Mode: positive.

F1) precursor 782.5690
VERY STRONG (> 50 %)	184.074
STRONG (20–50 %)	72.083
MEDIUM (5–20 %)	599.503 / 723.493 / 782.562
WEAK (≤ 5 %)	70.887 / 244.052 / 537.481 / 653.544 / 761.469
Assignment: Likely the lipid PC 36:4 (C44H80NO8P, [M+H]+). Estimated probability 0.85. Eluted at 1507 s.
Peak assignments: m/z 782.562 precursor; m/z 599.503 C39H67O4+

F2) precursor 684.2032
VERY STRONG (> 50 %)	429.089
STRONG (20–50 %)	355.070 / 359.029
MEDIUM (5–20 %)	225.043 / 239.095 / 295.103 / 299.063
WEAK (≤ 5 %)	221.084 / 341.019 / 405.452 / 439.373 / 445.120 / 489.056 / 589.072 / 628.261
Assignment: Reads as siloxane background ion. Estimated probability 0.95. Eluted at 1511 s.

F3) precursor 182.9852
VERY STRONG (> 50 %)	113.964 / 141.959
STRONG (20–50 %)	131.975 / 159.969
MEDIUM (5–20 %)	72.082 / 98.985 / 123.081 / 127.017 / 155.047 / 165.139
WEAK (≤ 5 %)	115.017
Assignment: Likely iron adduct ion: FeC5H7N2O2+. Estimated probability 0.93. Eluted at 1512 s.

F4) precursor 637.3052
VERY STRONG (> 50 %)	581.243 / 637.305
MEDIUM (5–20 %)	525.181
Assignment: Tentative composition C37H43FN2NaO5+. Estimated probability 0.55. Eluted at 1507 s.
Peak assignments: m/z 637.305 precursor; m/z 581.243 C33H35FN2NaO5+; m/z 525.181 C29H27FN2NaO5+
Possible structures for C37H43FN2O5 [M+Na]+ (probability): CC(C)c1c(C(=O)Nc2ccccc2)c(-c2ccccc2)c(-c2ccc(F)cc2)n1CCC(O)CC(O)CC(=O)OC(C)(C)C: 0.39; other: 0.61

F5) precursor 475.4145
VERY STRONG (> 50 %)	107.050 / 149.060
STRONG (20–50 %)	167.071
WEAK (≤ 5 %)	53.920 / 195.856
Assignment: Tentative composition C31H55O3+. Estimated probability 0.88. Eluted at 1511 s.
Peak assignments: m/z 167.071 C9H11O3+; m/z 149.060 C9H9O2+; m/z 107.050 C7H7O+
Possible structures for C31H54O3 [M+H]+ (probability): octadecyl 3-(3-tert-butyl-4-hydroxyphenyl)propanoate, CCCCCCCCCCCCCCCCCCOC(=O)CCc1ccc(O)c(C(C)(C)C)c1: 0.14; CCCCCCCCCCCCCCCCCCCCCCOC(=O)CCc1ccc(O)cc1 (in silico): 0.10; CCCCCCCCCCCCCCCCCCCCCC(=O)OCCCc1ccc(O)cc1: 0.07; tetradecyl 3-(3,5-ditert-butyl-4-hydroxyphenyl)propanoate, CCCCCCCCCCCCCCOC(=O)CCc1cc(C(C)(C)C)c(O)c(C(C)(C)C)c1: 0.04; other: 0.65

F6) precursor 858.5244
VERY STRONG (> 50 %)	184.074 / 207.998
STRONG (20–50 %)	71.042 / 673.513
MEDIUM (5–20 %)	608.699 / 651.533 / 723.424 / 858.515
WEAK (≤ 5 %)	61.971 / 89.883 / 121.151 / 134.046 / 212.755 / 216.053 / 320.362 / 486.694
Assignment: Tentative composition C46H78NNaO10P+. Estimated probability 0.51. Eluted at 1510 s.
Peak assignments: m/z 207.998 C3H8NNaO6P+

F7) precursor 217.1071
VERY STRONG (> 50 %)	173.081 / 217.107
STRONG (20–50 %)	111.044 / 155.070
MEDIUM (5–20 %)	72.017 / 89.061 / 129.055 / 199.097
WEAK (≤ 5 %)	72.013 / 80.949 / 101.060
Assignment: [M+H]+ of C10H16O5; best candidate, uncertain: Lactone G (AA-DEG), O=C1CCCCC(=O)OCCOCCO1. A better scan would help confirm this. Estimated probability 0.58. Eluted at 1513 s.
Peak assignments: m/z 217.107 precursor; m/z 199.097 C10H15O4+; m/z 173.081 C8H13O4+; m/z 155.070 C8H11O3+; m/z 129.055 C6H9O3+; m/z 111.044 C6H7O2+; m/z 89.061 C4H9O2+
Possible structures for C10H16O5 [M+H]+ (probability): Lactone G (AA-DEG), O=C1CCCCC(=O)OCCOCCO1: 0.58; other: 0.42

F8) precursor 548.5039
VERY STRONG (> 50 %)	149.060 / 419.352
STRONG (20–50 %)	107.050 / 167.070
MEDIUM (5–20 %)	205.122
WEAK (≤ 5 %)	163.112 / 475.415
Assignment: [M+NH4]+ of C35H62O3; probably Irganox 1076, CCCCCCCCCCCCCCCCCCOC(=O)CCc1cc(C(C)(C)C)c(O)c(C(C)(C)C)c1 or a near isomer. Class: Fatty Acyls. Estimated probability 0.73. Eluted at 1510 s.
Peak assignments: m/z 475.415 C31H55O3+; m/z 419.352 C27H47O3+; m/z 205.122 C13H17O2+; m/z 167.070 C9H11O3+; m/z 163.112 C11H15O+; m/z 149.060 C9H9O2+; m/z 107.050 C7H7O+
Possible structures for C35H62O3 [M+NH4]+ (probability): Irganox 1076, CCCCCCCCCCCCCCCCCCOC(=O)CCc1cc(C(C)(C)C)c(O)c(C(C)(C)C)c1: 0.73; octadecyl 3-(2,3-ditert-butyl-4-hydroxyphenyl)propanoate, CCCCCCCCCCCCCCCCCCOC(=O)CCc1ccc(O)c(C(C)(C)C)c1C(C)(C)C: 0.05; other: 0.22

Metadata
Source: Mus musculus
Mass spectrometer: Q Exactive
Study design: LC-MS/MS data from mouse whole brain lipid extracts and lipid standard mixes were acquired to support FDR-controlled metabolite annotation for imaging mass spectrometry. The runs differ mainly in collision energy and sample type (brain extract vs standard mix).
Extract: chloroform lipid extract, 3x diluted
Material: whole brain
Genotype: wild type
Study: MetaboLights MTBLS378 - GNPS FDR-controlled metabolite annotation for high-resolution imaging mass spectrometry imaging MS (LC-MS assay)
